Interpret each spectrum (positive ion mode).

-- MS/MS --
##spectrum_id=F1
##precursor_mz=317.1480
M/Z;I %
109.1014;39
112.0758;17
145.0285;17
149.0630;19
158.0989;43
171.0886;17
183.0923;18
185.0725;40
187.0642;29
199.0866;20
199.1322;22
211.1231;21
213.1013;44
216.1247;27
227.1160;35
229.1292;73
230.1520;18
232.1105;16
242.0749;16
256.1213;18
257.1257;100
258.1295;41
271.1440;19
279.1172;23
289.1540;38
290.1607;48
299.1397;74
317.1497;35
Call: Ion formula probably C17H21N2O4+. A better scan would help confirm this. Retention 180 s.

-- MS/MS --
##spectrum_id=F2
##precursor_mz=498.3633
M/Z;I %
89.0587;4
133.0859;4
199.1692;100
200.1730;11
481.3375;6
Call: [M+NH4]+ of C24H48O9, probably CCCCCCCCCC(=O)OCCOCCOCCOCCOCCOCCOCCO. Class: Fatty Acyls. Estimated probability 0.72. Retention 234 s.
Annotated peaks: 89.0587 = C4H9O2+; 133.0859 = C6H13O3+; 199.1692 = C12H23O2+; 481.3375 = C24H49O9+ (loss of NH3)
Structure candidates for C24H48O9 [M+NH4]+, most likely first: CCCCCCCCCC(=O)OCCOCCOCCOCCOCCOCCOCCO 72%; not listed 28%

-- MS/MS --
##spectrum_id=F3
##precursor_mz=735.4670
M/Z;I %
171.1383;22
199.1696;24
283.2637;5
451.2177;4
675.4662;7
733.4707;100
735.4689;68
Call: Ion formula probably C36H72KO12+. This ion alone may not settle the call. Retention 336 s.

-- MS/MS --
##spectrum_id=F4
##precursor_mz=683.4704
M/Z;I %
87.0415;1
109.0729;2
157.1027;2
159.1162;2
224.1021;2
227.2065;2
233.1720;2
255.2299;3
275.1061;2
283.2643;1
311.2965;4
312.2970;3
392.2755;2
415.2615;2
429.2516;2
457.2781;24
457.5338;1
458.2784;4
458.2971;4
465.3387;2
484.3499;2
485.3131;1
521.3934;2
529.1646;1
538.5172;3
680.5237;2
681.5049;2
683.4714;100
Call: Ion formula probably C36H68NaO10+. This ion alone may not settle the call. Estimated probability 0.65. Retention 460 s.
Annotated peaks: 159.1162 = C12H15+; 255.2299 = C16H31O2+; 283.2643 = C18H35O2+; 465.3387 = C24H49O8+; 485.3131 = C26H45O8+; 683.4714 = C36H68NaO10+ (precursor)

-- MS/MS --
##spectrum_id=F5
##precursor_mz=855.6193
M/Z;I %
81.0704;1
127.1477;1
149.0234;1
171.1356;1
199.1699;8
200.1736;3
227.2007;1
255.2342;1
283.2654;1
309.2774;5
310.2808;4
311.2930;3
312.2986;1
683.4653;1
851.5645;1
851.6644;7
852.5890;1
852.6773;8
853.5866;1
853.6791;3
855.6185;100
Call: Low-mass fragments fit 127.1477 C9H19+, 81.0704 C6H9+. No confident formula. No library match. Retention 475 s.

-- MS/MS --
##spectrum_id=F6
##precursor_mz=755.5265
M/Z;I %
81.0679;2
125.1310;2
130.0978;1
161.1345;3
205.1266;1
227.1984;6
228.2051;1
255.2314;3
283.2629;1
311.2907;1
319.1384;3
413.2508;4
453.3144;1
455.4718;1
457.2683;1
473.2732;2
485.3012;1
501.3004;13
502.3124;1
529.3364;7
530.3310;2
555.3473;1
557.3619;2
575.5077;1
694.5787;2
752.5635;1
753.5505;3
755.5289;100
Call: Low-mass fragments fit 125.1310 C9H17+. No confident formula. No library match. Retention 480 s.

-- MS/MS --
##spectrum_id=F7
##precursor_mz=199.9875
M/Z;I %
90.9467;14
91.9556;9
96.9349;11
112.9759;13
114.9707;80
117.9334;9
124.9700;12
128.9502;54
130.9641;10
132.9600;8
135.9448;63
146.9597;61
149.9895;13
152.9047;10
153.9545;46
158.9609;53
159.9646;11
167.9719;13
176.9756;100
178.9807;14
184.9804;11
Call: Reads as inorganic or metal-containing ion. Estimated probability 0.80. Retention 677 s.

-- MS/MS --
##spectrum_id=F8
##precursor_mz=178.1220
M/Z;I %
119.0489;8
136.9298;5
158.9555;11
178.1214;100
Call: Ion formula C11H16NO+; adduct and structure open. A better scan would help confirm this. Retention 690 s.

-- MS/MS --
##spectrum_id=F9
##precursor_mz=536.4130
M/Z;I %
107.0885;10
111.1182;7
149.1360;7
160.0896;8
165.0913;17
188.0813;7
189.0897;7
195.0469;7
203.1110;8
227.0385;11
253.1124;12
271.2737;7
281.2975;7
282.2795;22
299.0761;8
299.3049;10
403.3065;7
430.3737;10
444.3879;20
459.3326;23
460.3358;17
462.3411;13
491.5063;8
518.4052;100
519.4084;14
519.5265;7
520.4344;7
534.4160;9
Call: No confident formula. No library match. Retention 716 s.

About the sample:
Sample origin: Homo sapiens
Mass spectrometer: maXis
Study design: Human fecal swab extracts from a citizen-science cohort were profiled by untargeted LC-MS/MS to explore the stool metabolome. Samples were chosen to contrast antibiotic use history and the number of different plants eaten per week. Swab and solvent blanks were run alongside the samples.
Extract: 90% ethanol
Material: feces (swab extract)
Title: AMG 500 09202016
